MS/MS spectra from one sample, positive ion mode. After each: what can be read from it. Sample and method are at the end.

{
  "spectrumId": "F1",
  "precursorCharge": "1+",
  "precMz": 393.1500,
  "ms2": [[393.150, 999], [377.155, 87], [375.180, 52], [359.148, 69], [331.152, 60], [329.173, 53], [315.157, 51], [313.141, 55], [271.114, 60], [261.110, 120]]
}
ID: Tentative composition C16H21N6O6+. The call may need more than this one scan. Estimated probability 0.53. Retention 6.6 min.
Peak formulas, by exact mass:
393.150 = C16H21N6O6+ precursor
331.152 = C15H19N6O3+ (CH2O3 lost)
315.157 = C15H19N6O2+ (CH2O4 lost)
271.114 = C9H15N6O4+
261.110 = C11H13N6O2+
Ranked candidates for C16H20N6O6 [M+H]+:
COC(=O)NC(C(=O)OC)C(O)Cc1c(C)nc2n(C)c3nc[nH]c3c(=O)n12 0.29
not listed 0.71

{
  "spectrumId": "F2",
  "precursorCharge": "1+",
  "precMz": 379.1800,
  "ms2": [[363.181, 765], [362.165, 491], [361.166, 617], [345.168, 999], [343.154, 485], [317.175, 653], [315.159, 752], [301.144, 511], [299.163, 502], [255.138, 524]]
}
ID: Formula: undetermined. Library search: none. Retention 6.6 min.

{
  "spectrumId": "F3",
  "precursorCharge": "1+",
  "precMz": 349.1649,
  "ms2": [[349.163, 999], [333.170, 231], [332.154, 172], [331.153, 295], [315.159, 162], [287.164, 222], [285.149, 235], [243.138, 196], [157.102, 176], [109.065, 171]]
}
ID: Ion C19H25O6+, likely [M+H]+ of C19H24O6; structure open. Estimated probability 0.83. Retention 6.6 min.
Peak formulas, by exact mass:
349.163 = C19H25O6+ precursor
331.153 = C19H23O5+ (H2O lost)
287.164 = C18H23O3+ (CH2O3 lost)
285.149 = C18H21O3+ (CH2O2 + H2O lost)
243.138 = C16H19O2+
157.102 = C12H13+
109.065 = C7H9O+
Ranked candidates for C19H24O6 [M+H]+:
Abyssomicin I, CC1CCC(=O)C2=C3OC4(C)C(C)CC3(OC2=O)C(C=CC1O)C4O 0.08
Abybetaomicin D, CC1CC(C)C(O)=C2C(=O)OC34CC(C)C5OC23C(CC4C5O)C1=O 0.06
Eremantholide A, CC1=CC2OC(=O)C3(C)C2C(CC2(C)OC1=CC2=O)OC3(O)C(C)C 0.05
CC(CO)C1OC(=O)C=C2C3(C)CCCC4(C)C(=O)OC(C43)C3OC213 0.03
not listed 0.78

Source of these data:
Source given for the study: environmental samples
Acquired on: Q Exactive
Preparation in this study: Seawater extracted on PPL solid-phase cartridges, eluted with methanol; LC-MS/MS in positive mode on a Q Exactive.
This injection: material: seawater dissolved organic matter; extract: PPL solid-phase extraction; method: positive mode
Data set: Marine DOM Hawaii K-Bay Survey
Keywords: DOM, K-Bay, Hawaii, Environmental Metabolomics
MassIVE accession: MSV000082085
